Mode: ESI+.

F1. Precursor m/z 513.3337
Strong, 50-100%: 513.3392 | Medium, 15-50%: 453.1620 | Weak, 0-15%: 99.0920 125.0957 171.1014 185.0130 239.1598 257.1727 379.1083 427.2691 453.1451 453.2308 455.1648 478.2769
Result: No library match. No confident formula. By mass alone: 99.0920 C5H11N2+. Eluted at 0.5 min.

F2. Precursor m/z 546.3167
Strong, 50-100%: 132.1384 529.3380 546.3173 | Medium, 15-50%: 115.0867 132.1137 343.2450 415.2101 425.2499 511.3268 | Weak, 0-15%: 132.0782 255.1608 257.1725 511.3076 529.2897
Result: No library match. No confident formula. By mass alone: 132.1384 C7H18NO+, 132.1137 C5H14N3O+, 115.0867 C5H11N2O+. Eluted at 0.6 min.

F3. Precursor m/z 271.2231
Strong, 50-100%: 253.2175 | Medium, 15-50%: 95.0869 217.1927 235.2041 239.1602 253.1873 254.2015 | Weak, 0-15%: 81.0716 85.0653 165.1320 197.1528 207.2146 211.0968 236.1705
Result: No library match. No confident formula. Precursor loses 3 H2O to 217.1927. Eluted at 0.7 min.

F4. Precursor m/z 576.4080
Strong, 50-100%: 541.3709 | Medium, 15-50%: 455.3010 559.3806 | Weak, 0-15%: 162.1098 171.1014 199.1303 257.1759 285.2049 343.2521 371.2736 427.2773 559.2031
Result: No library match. No confident formula. Precursor loses NH3 to 559.3806, H2O + NH3 to 541.3709. Eluted at 0.7 min.

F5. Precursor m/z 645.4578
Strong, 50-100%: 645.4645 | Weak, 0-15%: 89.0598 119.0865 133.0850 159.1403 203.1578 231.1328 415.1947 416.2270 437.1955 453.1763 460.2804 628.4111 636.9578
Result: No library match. No confident formula. By mass alone: 89.0598 C4H9O2+. Possible markers: 89.0598 (polyethylene glycol unit). Eluted at 0.8 min.

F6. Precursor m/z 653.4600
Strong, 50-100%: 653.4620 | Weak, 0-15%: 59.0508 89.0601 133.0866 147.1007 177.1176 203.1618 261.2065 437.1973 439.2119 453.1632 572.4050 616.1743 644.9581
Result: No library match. No confident formula. By mass alone: 133.0866 C6H13O3+, 89.0601 C4H9O2+. Possible markers: 133.0866 (polyethylene glycol unit), 89.0601 (polyethylene glycol unit). Eluted at 0.8 min.

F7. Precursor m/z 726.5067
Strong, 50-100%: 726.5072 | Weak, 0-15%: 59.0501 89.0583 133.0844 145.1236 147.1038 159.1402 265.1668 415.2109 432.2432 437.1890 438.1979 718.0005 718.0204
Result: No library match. No confident formula. By mass alone: 59.0501 C3H7O+. Eluted at 0.9 min.

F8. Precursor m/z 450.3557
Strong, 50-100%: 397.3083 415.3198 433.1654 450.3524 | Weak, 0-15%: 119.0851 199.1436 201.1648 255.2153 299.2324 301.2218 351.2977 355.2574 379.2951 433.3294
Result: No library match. No confident formula. Precursor loses H2O + NH3 to 415.3198. By mass alone: 119.0851 C9H11+. Eluted at 1.0 min.

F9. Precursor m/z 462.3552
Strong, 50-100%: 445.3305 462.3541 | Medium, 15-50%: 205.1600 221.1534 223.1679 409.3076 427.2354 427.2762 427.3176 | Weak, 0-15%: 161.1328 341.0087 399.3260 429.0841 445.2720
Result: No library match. No confident formula. Precursor loses NH3 to 445.3305, H2O + NH3 to 427.3176. By mass alone: 161.1328 C12H17+. Eluted at 1.1 min.

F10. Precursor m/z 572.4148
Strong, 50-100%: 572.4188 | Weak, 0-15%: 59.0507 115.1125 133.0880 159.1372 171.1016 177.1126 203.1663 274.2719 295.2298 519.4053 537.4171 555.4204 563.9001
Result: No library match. No confident formula. By mass alone: 115.1125 C7H15O+. Eluted at 1.2 min.

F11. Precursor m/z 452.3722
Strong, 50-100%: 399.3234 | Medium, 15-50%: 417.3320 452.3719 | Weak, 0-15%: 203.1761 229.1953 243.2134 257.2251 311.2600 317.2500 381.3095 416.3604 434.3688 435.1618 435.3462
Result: Tentative composition C27H50NO4+. The call may need more than this one scan. Eluted at 1.2 min.
Peak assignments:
- 399.3234 C27H43O2+ (2 H2O + NH3 lost)
- 435.3462 C27H47O4+ (NH3 lost)
- 452.3719 C27H50NO4+ precursor

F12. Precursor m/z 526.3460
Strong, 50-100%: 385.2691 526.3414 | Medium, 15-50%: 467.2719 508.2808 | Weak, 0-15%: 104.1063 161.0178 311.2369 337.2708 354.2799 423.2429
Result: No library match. No confident formula. Precursor loses C3H9N to 467.2719. By mass alone: 104.1063 C5H14NO+. Eluted at 1.4 min.

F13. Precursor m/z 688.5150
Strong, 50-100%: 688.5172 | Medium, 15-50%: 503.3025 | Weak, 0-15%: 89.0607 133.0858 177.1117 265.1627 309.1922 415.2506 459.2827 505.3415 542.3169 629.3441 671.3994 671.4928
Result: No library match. No confident formula. Precursor loses NH3 to 671.4928. By mass alone: 89.0607 C4H9O2+. Eluted at 1.4 min.

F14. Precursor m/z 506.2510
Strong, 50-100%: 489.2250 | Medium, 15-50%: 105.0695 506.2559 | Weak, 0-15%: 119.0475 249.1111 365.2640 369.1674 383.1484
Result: Tentative composition C30H36NO6+. Eluted at 1.5 min.
Peak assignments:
- 105.0695 C8H9+
- 249.1111 C14H17O4+
- 369.1674 C22H25O5+
- 383.1484 C22H23O6+
- 489.2250 C30H33O6+ (NH3 lost)
- 506.2559 C30H36NO6+ precursor

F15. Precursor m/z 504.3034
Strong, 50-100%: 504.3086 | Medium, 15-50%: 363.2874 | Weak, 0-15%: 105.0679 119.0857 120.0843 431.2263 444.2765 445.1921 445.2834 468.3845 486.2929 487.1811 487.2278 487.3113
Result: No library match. No confident formula. Precursor loses H2O to 486.2929, C2H8NO4P to 363.2874. Eluted at 1.6 min.

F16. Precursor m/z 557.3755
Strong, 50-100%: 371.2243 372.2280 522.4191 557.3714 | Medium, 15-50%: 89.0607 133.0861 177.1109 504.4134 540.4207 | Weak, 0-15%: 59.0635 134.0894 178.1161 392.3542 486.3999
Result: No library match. No confident formula. By mass alone: 133.0861 C6H13O3+, 89.0607 C4H9O2+. Possible markers: 133.0861 (polyethylene glycol unit), 89.0607 (polyethylene glycol unit). Eluted at 1.6 min.

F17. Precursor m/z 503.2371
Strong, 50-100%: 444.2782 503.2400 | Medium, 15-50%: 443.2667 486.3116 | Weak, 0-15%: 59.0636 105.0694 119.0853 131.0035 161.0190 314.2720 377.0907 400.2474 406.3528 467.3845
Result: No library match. No confident formula. By mass alone: 119.0853 C9H11+, 105.0694 C8H9+. Eluted at 1.6 min.

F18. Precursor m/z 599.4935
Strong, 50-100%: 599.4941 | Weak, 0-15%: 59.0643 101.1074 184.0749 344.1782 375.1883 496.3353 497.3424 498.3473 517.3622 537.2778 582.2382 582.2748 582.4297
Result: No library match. No confident formula. By mass alone: 101.1074 C5H13N2+. Eluted at 1.7 min.

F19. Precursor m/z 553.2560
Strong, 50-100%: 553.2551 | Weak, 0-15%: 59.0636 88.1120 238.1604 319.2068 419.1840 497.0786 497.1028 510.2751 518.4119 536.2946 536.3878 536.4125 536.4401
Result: Tentative composition C33H38NaO6+. This ion alone may not settle the call. Eluted at 1.9 min.

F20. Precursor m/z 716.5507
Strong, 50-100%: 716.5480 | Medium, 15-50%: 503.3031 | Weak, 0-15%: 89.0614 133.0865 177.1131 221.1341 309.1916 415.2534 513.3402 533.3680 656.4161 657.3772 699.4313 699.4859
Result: Tentatively CCCCCCCCCCCCCCOCCOCCOCCOCCOCCOCCOCCOCCOCCOCCOCCO or a related isomer (C36H74O12, [M+NH4]+). Likely class: Organooxygen compounds. Eluted at 2.1 min.
Peak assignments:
- 133.0865 C6H13O3+
- 177.1131 C8H17O4+
- 309.1916 C14H29O7+
- 415.2534 C18H39O10+
- 503.3031 C22H47O12+
- 716.5480 C36H78NO12+ precursor
Ranked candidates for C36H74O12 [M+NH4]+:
- CCCCCCCCCCCCCCOCCOCCOCCOCCOCCOCCOCCOCCOCCOCCOCCO, p=0.59
- something else, p=0.41

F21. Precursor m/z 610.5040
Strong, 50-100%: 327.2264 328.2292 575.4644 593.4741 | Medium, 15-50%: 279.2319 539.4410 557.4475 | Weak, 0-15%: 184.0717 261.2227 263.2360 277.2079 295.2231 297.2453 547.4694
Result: Ion C36H68NO6+, likely [M+NH4]+ of C36H64O6; structure open. Eluted at 2.4 min.

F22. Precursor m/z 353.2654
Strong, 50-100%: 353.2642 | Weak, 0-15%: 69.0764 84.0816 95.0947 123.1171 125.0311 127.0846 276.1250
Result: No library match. No confident formula. By mass alone: 123.1171 C9H15+, 84.0816 C5H10N+. Possible markers: 84.0816 (lysine or pipecolate immonium). Eluted at 2.7 min.

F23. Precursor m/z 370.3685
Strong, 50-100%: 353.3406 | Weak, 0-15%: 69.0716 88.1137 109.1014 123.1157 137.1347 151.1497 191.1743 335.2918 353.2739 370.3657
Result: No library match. Formula candidates: C23H48NO2+, score 0.68. If right, neutral C23H47NO2, [M+H]+. Eluted at 2.7 min.

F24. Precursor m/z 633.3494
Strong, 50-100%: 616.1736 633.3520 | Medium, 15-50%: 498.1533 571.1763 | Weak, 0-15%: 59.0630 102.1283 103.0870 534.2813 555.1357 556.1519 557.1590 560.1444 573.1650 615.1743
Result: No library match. No confident formula. By mass alone: 103.0870 C4H11N2O+, 102.1283 C6H16N+. Eluted at 2.8 min.

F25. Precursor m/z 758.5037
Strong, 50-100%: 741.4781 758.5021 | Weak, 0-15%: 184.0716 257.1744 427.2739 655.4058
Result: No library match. No confident formula. Precursor loses NH3 to 741.4781. Eluted at 2.8 min.

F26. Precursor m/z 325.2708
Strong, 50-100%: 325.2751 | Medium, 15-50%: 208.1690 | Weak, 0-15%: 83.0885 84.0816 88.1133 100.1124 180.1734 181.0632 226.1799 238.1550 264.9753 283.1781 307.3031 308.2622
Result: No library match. No confident formula. By mass alone: 100.1124 C6H14N+, 84.0816 C5H10N+. Eluted at 2.8 min.

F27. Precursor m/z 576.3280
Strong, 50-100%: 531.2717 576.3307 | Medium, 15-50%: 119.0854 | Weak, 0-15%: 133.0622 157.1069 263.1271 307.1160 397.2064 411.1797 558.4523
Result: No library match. Formula candidates: C26H52NNaO9P+, score 0.13. Precursor loses C2H7N to 531.2717. By mass alone: 119.0854 C9H11+. Eluted at 3.0 min.

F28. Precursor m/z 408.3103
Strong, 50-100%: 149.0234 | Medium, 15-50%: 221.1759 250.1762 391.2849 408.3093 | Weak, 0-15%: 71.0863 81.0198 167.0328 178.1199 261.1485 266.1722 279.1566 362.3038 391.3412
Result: Ion C24H42NO4+, likely [M+NH4]+ of C24H38O4; structure open. Likely class: Benzene and substituted derivatives. Eluted at 3.3 min.
Peak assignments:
- 71.0863 C5H11+
- 149.0234 C8H5O3+
- 167.0328 C8H7O4+
- 221.1759 C11H25O4+
- 362.3038 C23H40NO2+ (CH2O2 lost)
- 391.2849 C24H39O4+ (NH3 lost)
- 408.3093 C24H42NO4+ precursor
Ranked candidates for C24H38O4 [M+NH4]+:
- Bis(2-ethylhexyl) terephthalate, CCCCC(CC)COC(=O)c1ccc(C(=O)OCC(CC)CCCC)cc1, p=0.30
- bis(2-ethylhexyl) benzene-1,3-dicarboxylate, CCCCC(CC)COC(=O)c1cccc(C(=O)OCC(CC)CCCC)c1, p=0.09
- dioctyl benzene-1,4-dicarboxylate, CCCCCCCCOC(=O)c1ccc(C(=O)OCCCCCCCC)cc1, p=0.06
- bis(6-methylheptyl) benzene-1,3-dicarboxylate, CC(C)CCCCCOC(=O)c1cccc(C(=O)OCCCCCC(C)C)c1, p=0.04
- dioctyl benzene-1,3-dicarboxylate, CCCCCCCCOC(=O)c1cccc(C(=O)OCCCCCCCC)c1, p=0.04
- something else, p=0.47

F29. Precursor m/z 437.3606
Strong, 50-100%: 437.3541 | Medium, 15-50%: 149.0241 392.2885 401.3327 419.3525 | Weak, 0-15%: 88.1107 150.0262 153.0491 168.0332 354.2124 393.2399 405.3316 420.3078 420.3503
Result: Tentative composition C27H49O4+. Eluted at 3.5 min.

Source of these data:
Organism: Homo sapiens
Clinical group: Sudden Infant Death Syndrome
Material: postmortem serum
Method: positive mode
Dataset: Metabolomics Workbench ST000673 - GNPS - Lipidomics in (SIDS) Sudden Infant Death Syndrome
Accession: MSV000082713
